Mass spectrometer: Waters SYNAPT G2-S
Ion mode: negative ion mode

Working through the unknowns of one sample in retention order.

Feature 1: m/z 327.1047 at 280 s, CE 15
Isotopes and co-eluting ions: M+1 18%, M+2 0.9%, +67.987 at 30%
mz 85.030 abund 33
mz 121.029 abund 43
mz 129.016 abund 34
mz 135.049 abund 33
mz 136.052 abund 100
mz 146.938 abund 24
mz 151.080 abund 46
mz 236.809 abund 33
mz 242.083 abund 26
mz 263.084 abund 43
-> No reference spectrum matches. Formula: undetermined.

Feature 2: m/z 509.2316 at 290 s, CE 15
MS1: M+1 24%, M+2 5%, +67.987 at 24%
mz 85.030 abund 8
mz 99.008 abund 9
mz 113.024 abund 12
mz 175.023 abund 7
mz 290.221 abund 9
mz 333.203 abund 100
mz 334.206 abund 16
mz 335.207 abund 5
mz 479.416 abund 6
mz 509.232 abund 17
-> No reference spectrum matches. Tentative formulas, best first: C25H37N2O7S- (76% of fragment height). Neutral losses: C6H8O6 to 333.203.

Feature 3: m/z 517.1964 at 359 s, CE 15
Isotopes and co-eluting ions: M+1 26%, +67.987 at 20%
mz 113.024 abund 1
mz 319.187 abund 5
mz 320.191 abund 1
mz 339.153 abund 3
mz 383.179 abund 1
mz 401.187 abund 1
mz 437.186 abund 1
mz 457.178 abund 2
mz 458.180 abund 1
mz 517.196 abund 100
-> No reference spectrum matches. Formula: undetermined. Neutral losses: C2H4O2 to 457.178.

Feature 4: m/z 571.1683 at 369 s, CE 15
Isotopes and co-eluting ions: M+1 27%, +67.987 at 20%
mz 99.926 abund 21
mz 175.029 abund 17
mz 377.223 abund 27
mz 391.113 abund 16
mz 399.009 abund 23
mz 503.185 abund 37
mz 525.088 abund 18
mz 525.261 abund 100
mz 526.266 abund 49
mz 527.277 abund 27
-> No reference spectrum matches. Formula: undetermined.

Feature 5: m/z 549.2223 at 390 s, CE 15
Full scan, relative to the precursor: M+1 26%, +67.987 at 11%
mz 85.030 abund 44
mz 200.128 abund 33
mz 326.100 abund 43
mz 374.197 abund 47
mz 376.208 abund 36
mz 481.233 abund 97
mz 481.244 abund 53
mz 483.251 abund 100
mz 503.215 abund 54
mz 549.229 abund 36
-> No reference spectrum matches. Formula: undetermined. Neutral losses: CH2O2 to 503.215.

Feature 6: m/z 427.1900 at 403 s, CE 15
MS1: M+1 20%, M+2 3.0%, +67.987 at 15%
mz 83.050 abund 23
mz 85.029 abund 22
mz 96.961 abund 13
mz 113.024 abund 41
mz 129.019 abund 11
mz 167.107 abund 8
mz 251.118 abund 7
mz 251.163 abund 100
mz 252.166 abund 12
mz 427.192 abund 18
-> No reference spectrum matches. Tentative formulas, best first: C20H31N2O6S- (79% of fragment height).

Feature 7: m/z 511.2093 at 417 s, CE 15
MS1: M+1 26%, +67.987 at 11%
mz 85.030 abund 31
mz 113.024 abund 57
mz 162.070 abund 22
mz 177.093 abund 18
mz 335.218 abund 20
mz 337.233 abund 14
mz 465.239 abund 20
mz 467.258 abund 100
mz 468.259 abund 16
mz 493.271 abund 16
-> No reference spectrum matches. Formula: undetermined.

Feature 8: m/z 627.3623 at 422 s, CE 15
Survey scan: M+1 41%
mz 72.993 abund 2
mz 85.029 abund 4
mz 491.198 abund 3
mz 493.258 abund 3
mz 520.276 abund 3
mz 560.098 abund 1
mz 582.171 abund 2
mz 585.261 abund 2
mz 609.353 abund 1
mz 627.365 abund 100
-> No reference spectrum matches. Tentative formulas, best first: C35H51N2O8- (56% of fragment height). Neutral losses: H2O to 609.353.

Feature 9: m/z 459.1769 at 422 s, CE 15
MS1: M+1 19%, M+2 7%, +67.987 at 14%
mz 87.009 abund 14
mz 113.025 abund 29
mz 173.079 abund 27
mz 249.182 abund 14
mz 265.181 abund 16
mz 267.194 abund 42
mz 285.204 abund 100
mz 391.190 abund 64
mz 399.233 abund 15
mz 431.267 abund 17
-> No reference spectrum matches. Formula: undetermined.

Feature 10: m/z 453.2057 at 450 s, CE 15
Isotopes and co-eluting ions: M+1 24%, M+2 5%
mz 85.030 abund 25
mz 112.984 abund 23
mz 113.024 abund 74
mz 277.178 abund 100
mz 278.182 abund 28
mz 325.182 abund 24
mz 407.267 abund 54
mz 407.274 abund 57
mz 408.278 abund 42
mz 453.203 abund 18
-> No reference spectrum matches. Formula: undetermined.

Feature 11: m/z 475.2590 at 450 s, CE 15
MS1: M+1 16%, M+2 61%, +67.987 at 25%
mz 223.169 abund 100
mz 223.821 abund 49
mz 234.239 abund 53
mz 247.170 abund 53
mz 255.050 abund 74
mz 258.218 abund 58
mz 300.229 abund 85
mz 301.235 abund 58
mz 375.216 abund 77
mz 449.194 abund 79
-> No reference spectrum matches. Formula: undetermined.

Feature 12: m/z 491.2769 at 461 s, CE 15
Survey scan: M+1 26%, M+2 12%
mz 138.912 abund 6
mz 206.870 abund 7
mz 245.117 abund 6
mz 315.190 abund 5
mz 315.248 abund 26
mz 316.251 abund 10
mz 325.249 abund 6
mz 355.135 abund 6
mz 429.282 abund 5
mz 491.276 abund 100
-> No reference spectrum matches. Formula: undetermined. Neutral losses: C6H8O6 to 315.248.
